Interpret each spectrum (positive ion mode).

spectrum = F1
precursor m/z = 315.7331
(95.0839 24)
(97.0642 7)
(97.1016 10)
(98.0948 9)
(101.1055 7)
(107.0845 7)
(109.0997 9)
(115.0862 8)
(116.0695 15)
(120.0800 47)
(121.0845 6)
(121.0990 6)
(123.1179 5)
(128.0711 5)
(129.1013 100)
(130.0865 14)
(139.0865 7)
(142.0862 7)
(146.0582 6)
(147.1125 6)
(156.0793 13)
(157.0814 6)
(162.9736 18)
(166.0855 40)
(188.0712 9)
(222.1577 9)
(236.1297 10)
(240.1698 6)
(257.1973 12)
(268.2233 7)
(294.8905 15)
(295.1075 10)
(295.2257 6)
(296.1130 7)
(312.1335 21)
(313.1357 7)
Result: By mass alone: 115.0862 C5H11N2O+, 101.1055 C5H13N2+, 98.0948 C6H12N+, 97.1016 C7H13+. Retention time: 6.0 min.

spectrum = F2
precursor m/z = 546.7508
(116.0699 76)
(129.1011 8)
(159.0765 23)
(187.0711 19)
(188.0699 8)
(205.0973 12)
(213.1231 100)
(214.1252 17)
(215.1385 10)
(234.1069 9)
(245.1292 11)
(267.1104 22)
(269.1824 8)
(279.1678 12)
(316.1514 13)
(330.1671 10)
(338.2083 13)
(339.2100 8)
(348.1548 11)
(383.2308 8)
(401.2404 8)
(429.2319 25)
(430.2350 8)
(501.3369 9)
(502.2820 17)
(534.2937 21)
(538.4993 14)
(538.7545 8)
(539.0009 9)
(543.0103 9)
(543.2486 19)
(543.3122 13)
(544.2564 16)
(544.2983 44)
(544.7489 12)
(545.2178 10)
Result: By mass alone: 116.0699 C5H10NO2+. Retention time: 4.6 min.

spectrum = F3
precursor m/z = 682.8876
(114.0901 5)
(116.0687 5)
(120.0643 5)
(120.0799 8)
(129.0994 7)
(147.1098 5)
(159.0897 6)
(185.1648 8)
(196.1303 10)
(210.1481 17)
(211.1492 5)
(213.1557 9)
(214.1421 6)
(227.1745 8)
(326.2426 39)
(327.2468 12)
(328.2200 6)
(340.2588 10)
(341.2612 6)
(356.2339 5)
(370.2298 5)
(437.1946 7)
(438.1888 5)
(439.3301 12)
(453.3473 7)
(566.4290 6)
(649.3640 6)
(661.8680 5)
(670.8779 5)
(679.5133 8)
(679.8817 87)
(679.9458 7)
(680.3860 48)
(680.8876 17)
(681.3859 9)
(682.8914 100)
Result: By mass alone: 120.0643 C4H10NO3+, 116.0687 C5H10NO2+. Retention time: 9.3 min.

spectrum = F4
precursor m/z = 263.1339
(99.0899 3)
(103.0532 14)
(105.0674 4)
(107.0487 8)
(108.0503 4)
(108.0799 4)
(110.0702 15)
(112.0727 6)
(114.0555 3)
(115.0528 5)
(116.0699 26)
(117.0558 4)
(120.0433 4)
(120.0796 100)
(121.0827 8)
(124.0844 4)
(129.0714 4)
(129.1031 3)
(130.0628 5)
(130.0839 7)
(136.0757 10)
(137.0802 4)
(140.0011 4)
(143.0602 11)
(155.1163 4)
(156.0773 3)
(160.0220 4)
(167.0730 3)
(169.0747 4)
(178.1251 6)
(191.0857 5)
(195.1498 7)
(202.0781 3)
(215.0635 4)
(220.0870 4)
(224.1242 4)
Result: By mass alone: 116.0699 C5H10NO2+. Tentative formulas, best first: C9H19N4O5+ 0.20. Retention time: 4.0 min.

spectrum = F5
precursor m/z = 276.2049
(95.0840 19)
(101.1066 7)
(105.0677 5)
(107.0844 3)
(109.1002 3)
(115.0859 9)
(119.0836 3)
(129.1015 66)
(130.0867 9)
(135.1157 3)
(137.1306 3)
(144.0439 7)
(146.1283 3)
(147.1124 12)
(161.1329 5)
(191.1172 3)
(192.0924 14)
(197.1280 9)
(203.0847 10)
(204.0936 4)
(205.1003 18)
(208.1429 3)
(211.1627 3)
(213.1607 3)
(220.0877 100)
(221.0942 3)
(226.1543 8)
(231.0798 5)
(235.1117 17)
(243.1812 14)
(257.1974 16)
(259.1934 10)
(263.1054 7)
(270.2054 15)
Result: By mass alone: 115.0859 C5H11N2O+, 101.1066 C5H13N2+. Retention time: 7.0 min.

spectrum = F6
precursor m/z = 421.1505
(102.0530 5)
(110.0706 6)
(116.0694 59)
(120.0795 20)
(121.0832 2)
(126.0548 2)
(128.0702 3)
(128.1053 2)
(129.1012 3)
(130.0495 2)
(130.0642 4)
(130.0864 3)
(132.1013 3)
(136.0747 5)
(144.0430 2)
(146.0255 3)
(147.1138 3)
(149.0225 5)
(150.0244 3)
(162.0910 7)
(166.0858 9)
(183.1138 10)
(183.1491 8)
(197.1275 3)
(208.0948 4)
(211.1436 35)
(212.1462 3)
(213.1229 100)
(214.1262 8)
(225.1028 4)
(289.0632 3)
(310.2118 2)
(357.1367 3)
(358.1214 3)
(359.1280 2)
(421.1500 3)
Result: By mass alone: 116.0694 C5H10NO2+. Tentative formulas, best first: C19H25N4O5S+ 0.10. Retention time: 4.5 min.

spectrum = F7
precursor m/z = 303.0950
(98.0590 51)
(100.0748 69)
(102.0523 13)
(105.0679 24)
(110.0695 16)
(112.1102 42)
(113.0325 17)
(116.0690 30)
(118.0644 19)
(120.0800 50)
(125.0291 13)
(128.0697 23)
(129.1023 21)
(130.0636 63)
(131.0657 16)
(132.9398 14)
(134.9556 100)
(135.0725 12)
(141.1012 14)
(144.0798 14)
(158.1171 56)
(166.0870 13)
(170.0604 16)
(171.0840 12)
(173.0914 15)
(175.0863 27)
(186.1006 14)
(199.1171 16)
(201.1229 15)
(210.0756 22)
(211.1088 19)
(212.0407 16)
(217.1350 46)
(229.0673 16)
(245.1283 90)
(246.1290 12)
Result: By mass alone: 116.0690 C5H10NO2+, 113.0325 C4H5N2O2+, 112.1102 C7H14N+. Retention time: 2.4 min.

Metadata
Sample origin: Photorhabdus or Xenorhabdus
Instrument: impact
Preparation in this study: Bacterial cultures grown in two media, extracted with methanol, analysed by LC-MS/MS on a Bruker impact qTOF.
Extract: methanol
Method: Bruker impact qTOF LC-MS/MS
Material: bacterial culture extract
Study: PhotoXeno Thai screen
